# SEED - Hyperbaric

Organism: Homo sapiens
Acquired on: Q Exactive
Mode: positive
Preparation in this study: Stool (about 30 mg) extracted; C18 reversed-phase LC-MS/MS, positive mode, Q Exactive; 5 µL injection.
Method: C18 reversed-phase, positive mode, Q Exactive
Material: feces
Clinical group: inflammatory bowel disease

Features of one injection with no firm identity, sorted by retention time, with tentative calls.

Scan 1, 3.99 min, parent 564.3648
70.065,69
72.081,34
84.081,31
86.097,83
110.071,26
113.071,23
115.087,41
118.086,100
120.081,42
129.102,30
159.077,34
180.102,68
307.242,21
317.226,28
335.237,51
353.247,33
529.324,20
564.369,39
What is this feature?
Tentative formulas, best first: C31H46N7O3+ (score 0.13, explains 93%). Fragments with one fitting formula: 159.077 C6H11N2O3+, 129.102 C6H13N2O+, 120.081 C8H10N+, 118.086 C5H12NO2+, 115.087 C5H11N2O+, 113.071 C5H9N2O+, 110.071 C5H8N3+, 86.097 C5H12N+, 84.081 C5H10N+, 72.081 C4H10N+, 70.065 C4H8N+. Possible markers: 120.081 (phenylalanine immonium), 110.071 (histidine immonium), 86.097 (leucine or isoleucine immonium).

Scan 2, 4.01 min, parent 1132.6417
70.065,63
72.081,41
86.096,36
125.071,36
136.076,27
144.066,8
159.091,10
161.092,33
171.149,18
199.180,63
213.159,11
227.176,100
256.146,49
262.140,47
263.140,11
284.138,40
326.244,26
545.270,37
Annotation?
Fragments with one fitting formula: 161.092 C6H13N2O3+, 159.091 C10H11N2+, 144.066 C6H10NO3+, 136.076 C8H10NO+, 125.071 C6H9N2O+, 86.096 C5H12N+, 72.081 C4H10N+, 70.065 C4H8N+. Possible markers: 136.076 (tyrosine immonium), 86.096 (leucine or isoleucine immonium), 70.065 (proline immonium).

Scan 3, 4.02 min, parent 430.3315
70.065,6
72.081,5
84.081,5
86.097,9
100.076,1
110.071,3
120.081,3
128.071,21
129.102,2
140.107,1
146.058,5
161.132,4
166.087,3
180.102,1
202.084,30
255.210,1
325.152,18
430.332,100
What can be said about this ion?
Ion formula probably C27H44NO3+.

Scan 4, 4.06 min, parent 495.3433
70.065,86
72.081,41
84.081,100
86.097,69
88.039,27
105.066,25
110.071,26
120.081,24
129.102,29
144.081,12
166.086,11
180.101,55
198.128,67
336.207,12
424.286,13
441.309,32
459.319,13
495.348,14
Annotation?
Ion formula probably C27H47N2O6+. This scan alone may not settle the call. Confidence 0.76.
Annotated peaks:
  70.065 C4H8N+
  72.081 C4H10N+
  84.081 C5H10N+
  86.097 C5H12N+
  88.039 C3H6NO2+
  105.066 C3H9N2O2+
  120.081 C8H10N+
  129.102 C6H13N2O+
  144.081 C10H10N+
  166.086 C9H12NO2+
  180.101 C10H14NO2+
  198.128 C14H16N+
  424.286 C27H38NO3+ loss of H9NO3
  495.348 C27H47N2O6+ precursor

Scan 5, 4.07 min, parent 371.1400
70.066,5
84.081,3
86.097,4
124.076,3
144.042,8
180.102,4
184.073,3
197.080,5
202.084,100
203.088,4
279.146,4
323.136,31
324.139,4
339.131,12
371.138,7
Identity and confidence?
Tentative formulas, best first: C18H24N2NaO3S+ (score 0.10, explains 82%). Mass differences fit CH4S to 323.136. Fragments with one fitting formula: 70.066 C4H8N+.

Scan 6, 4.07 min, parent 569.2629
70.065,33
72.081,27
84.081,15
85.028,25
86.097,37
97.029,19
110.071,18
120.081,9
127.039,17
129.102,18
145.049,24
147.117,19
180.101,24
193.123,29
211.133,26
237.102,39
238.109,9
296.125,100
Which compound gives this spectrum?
Tentatively O=C(C=CC=Cc1ccc(O)c(O)c1)N1CCCCC1 (C16H19NO3, [2M+Na]+). This ion alone may not settle the call. Confidence 0.59.
Annotated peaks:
  70.065 C4H8N+
  72.081 C4H10N+
  84.081 C5H10N+
  85.028 C4H5O2+
  86.097 C5H12N+
  97.029 C5H5O2+
  120.081 C8H10N+
  127.039 C6H7O3+
  129.102 C6H13N2O+
  145.049 C6H9O4+
  147.117 C11H15+
  180.101 C10H14NO2+
  193.123 C12H17O2+
  211.133 C12H19O3+
  237.102 C15H13N2O+
  296.125 C16H19NNaO3+

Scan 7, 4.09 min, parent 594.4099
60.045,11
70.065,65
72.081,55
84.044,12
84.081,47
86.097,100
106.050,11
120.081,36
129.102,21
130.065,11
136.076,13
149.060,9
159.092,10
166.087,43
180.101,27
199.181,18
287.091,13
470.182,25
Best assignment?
Tentative formulas, best first: C32H56N3O7+ (score 0.23, explains 95%). Fragments with one fitting formula: 166.087 C9H12NO2+, 159.092 C10H11N2+, 136.076 C8H10NO+, 130.065 C9H8N+, 129.102 C6H13N2O+, 120.081 C8H10N+, 106.050 C3H8NO3+, 86.097 C5H12N+, 84.081 C5H10N+, 84.044 C4H6NO+, 72.081 C4H10N+, 70.065 C4H8N+, 60.045 C2H6NO+. Possible markers: 120.081 (phenylalanine immonium), 86.097 (leucine or isoleucine immonium), 84.081 (lysine or pipecolate immonium).

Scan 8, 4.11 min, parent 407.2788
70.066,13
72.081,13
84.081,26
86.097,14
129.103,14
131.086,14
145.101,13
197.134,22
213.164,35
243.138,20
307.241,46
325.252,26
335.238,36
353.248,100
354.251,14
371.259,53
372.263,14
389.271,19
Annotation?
Mass differences fit 2 H2O to 371.259, 3 H2O to 353.248. Fragments with one fitting formula: 145.101 C11H13+, 131.086 C10H11+, 129.103 C6H13N2O+, 86.097 C5H12N+, 84.081 C5H10N+, 72.081 C4H10N+, 70.066 C4H8N+. Possible markers: 84.081 (lysine or pipecolate immonium).

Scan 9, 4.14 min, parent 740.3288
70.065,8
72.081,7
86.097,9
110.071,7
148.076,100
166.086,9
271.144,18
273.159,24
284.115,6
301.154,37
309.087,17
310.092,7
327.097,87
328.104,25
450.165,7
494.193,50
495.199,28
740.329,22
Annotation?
Fragments with one fitting formula: 110.071 C5H8N3+, 86.097 C5H12N+, 72.081 C4H10N+, 70.065 C4H8N+.

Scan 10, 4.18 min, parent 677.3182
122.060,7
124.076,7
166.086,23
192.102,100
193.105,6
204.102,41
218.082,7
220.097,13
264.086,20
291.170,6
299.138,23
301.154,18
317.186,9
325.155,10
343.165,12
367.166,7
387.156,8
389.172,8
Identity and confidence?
Fragments with one fitting formula: 124.076 C7H10NO+, 122.060 C7H8NO+.

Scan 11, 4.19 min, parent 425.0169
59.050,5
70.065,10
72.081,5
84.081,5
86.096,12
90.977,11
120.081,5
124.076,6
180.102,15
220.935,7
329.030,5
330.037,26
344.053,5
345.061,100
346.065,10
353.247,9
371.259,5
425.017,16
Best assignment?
Mass differences fit SO3 to 345.061. Fragments with one fitting formula: 124.076 C7H10NO+, 86.096 C5H12N+, 70.065 C4H8N+.

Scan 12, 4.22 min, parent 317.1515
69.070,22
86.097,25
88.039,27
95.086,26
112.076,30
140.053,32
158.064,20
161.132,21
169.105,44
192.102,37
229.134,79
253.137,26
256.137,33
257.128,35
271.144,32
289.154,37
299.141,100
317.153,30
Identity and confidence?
Mass differences fit H2O to 299.141, CH2O2 + H2O to 253.137. Fragments with one fitting formula: 161.132 C12H17+, 112.076 C6H10NO+, 95.086 C7H11+, 88.039 C3H6NO2+, 86.097 C5H12N+, 69.070 C5H9+. Possible markers: 86.097 (leucine or isoleucine immonium).

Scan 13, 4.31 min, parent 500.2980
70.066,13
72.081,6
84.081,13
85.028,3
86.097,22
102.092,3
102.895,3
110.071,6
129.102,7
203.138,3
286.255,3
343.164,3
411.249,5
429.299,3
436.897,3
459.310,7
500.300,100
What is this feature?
Fragments with one fitting formula: 129.102 C6H13N2O+, 110.071 C5H8N3+, 102.092 C5H12NO+, 86.097 C5H12N+, 85.028 C4H5O2+, 84.081 C5H10N+, 72.081 C4H10N+, 70.066 C4H8N+. Possible markers: 110.071 (histidine immonium), 86.097 (leucine or isoleucine immonium), 84.081 (lysine or pipecolate immonium).

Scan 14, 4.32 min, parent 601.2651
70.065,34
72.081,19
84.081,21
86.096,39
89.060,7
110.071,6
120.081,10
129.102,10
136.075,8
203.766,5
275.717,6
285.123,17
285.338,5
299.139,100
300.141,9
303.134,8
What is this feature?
Fragments with one fitting formula: 120.081 C8H10N+, 110.071 C5H8N3+, 89.060 C4H9O2+, 86.096 C5H12N+, 84.081 C5H10N+, 72.081 C4H10N+, 70.065 C4H8N+. Possible markers: 86.096 (leucine or isoleucine immonium), 84.081 (lysine or pipecolate immonium), 70.065 (proline immonium).

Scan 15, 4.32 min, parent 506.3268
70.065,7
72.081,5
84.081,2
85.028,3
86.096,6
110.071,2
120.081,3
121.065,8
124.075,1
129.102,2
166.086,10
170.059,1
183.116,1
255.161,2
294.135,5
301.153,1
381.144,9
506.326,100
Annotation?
Fragments with one fitting formula: 121.065 C8H9O+, 120.081 C8H10N+, 110.071 C5H8N3+, 86.096 C5H12N+, 85.028 C4H5O2+, 84.081 C5H10N+, 72.081 C4H10N+, 70.065 C4H8N+. Possible markers: 120.081 (phenylalanine immonium), 110.071 (histidine immonium), 86.096 (leucine or isoleucine immonium).

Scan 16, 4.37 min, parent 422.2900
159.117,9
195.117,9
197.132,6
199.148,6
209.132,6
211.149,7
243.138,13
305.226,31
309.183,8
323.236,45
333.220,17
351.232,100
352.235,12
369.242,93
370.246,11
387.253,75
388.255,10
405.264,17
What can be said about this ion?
Tentatively 3a-7,12-diketo-cholanic-acid, CC(CCC(=O)O)C1CCC2C3C(=O)CC4CC(O)CCC4(C)C3CC(=O)C12C or a related isomer (C24H36O5, [M+NH4]+). Class: Steroids and steroid derivatives. Confidence 0.64.
Annotated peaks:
  159.117 C12H15+
  195.117 C15H15+
  197.132 C15H17+
  199.148 C15H19+
  209.132 C16H17+
  211.149 C16H19+
  305.226 C23H29+
  323.236 C23H31O+ loss of CH9NO4
  333.220 C24H29O+ loss of H11NO4
  351.232 C24H31O2+ loss of H9NO3
  369.242 C24H33O3+ loss of 2 H2O + NH3
  387.253 C24H35O4+ loss of H2O + NH3
  405.264 C24H37O5+ loss of NH3
Possible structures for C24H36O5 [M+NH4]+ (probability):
  3a-7,12-diketo-cholanic-acid, CC(CCC(=O)O)C1CCC2C3C(=O)CC4CC(O)CCC4(C)C3CC(=O)C12C: 34%
  3alpha-Hydroxy-1,7-dioxo-5beta-cholan-24-oic Acid, CC(CCC(=O)O)C1CCC2C3C(=O)CC4CC(O)CC(=O)C4(C)C3CCC12C: 5%
  CC(CCC(=O)O)C1CCC2C3CC(=O)C4CC(=O)CCC4(C)C3CC(O)C12C: 3%
  none of these: 58%

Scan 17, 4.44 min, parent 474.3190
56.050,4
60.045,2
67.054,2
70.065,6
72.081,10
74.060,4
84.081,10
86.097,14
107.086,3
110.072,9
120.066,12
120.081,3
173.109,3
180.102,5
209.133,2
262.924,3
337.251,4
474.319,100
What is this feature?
Fragments with one fitting formula: 120.081 C8H10N+, 120.066 C4H10NO3+, 110.072 C5H8N3+, 107.086 C8H11+, 86.097 C5H12N+, 84.081 C5H10N+, 74.060 C3H8NO+, 72.081 C4H10N+, 70.065 C4H8N+, 67.054 C5H7+, 60.045 C2H6NO+, 56.050 C3H6N+. Possible markers: 120.081 (phenylalanine immonium), 110.072 (histidine immonium), 86.097 (leucine or isoleucine immonium).

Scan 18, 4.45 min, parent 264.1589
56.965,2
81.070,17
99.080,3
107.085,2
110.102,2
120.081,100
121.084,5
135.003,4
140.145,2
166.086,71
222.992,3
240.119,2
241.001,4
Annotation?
Tentatively Phe-C6:0, CCCCCC(=O)NC(Cc1ccccc1)C(=O)O (C15H21NO3, [M+H]+). Class: Carboxylic acids and derivatives. Confidence 0.64.
Annotated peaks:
  81.070 C6H9+
  120.081 C8H10N+
  166.086 C9H12NO2+ loss of C6H10O
Possible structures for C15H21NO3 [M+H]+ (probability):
  Phe-C6:0, CCCCCC(=O)NC(Cc1ccccc1)C(=O)O: 64%
  2-(4-methylpentanoylamino)-3-phenylpropanoic acid, CC(C)CCC(=O)NC(Cc1ccccc1)C(=O)O: 7%
  none of these: 29%

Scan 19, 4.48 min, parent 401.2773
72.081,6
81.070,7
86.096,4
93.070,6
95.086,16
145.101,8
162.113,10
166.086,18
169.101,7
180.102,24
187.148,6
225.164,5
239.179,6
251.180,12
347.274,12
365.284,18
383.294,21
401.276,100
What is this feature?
Ion formula probably C22H38N2NaO3+. This scan alone may not settle the call. Confidence 0.76.
Annotated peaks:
  72.081 C4H10N+
  81.070 C6H9+
  86.096 C5H12N+
  93.070 C7H9+
  95.086 C7H11+
  145.101 C11H13+
  162.113 C7H16NO3+
  166.086 C9H12NO2+
  169.101 C13H13+
  180.102 C10H14NO2+
  187.148 C14H19+
  251.180 C19H23+
  401.276 C22H38N2NaO3+ precursor

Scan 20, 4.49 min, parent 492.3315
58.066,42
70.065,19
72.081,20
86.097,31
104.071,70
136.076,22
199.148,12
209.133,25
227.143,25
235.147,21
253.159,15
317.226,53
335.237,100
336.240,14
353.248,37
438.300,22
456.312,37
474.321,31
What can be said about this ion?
Ion formula probably C28H46NO6+. Confidence 0.80.
Annotated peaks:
  58.066 C3H8N+
  70.065 C4H8N+
  72.081 C4H10N+
  86.097 C5H12N+
  104.071 C4H10NO2+
  136.076 C8H10NO+
  199.148 C15H19+
  209.133 C16H17+
  227.143 C16H19O+
  235.147 C18H19+
  253.159 C18H21O+
  438.300 C28H40NO3+ loss of 3 H2O
  456.312 C28H42NO4+ loss of 2 H2O
  474.321 C28H44NO5+ loss of H2O

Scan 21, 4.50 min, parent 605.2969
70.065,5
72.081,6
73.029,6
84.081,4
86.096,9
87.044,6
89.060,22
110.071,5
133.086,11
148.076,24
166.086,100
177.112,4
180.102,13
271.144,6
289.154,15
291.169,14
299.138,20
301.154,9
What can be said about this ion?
Ion formula probably C33H41N4O7+. This ion alone may not settle the call. Confidence 0.61.
Annotated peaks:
  70.065 C4H8N+
  72.081 C4H10N+
  73.029 C3H5O2+
  84.081 C5H10N+
  86.096 C5H12N+
  87.044 C4H7O2+
  110.071 C5H8N3+
  148.076 C9H10NO+
  166.086 C9H12NO2+
  180.102 C10H14NO2+
  271.144 C16H19N2O2+
  289.154 C16H21N2O3+
  291.169 C16H23N2O3+
  299.138 C17H19N2O3+
  301.154 C17H21N2O3+

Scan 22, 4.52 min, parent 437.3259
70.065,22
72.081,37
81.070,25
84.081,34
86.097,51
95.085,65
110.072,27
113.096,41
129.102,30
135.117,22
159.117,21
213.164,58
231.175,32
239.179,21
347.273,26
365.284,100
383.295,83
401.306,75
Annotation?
Mass differences fit 3 H2O to 383.295. Fragments with one fitting formula: 159.117 C12H15+, 135.117 C10H15+, 129.102 C6H13N2O+, 113.096 C7H13O+, 110.072 C5H8N3+, 95.085 C7H11+, 86.097 C5H12N+, 84.081 C5H10N+, 81.070 C6H9+, 72.081 C4H10N+, 70.065 C4H8N+. Possible markers: 110.072 (histidine immonium), 86.097 (leucine or isoleucine immonium), 84.081 (lysine or pipecolate immonium).

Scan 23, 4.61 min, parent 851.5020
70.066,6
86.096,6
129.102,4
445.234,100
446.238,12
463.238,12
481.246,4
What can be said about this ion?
Ion formula probably C48H76KO10+. This ion alone may not settle the call. Confidence 0.52.
Annotated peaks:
  445.234 C24H38KO5+
  463.238 C31H36KO+

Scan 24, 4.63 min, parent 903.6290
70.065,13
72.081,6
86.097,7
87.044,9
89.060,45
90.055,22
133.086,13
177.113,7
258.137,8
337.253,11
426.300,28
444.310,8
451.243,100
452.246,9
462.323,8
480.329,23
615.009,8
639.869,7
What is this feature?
Fragments with one fitting formula: 133.086 C6H13O3+, 90.055 C3H8NO2+, 89.060 C4H9O2+, 87.044 C4H7O2+, 86.097 C5H12N+, 72.081 C4H10N+, 70.065 C4H8N+. Possible markers: 89.060 (polyethylene glycol unit).

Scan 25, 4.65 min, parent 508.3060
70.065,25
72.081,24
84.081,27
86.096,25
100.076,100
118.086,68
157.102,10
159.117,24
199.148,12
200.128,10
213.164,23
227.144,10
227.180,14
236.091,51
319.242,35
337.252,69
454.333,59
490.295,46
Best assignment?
Ion formula probably C31H42NO5+. Class: Steroids and steroid derivatives. This scan alone may not settle the call. Confidence 0.88.
Annotated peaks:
  70.065 C4H8N+
  72.081 C4H10N+
  84.081 C5H10N+
  86.096 C5H12N+
  100.076 C5H10NO+
  118.086 C5H12NO2+
  157.102 C12H13+
  159.117 C12H15+
  199.148 C15H19+
  200.128 C10H18NO3+
  213.164 C16H21+
  227.144 C16H19O+
  227.180 C17H23+
  236.091 C12H14NO4+
  319.242 C24H31+
  337.252 C24H33O+
  490.295 C31H40NO4+ loss of H2O
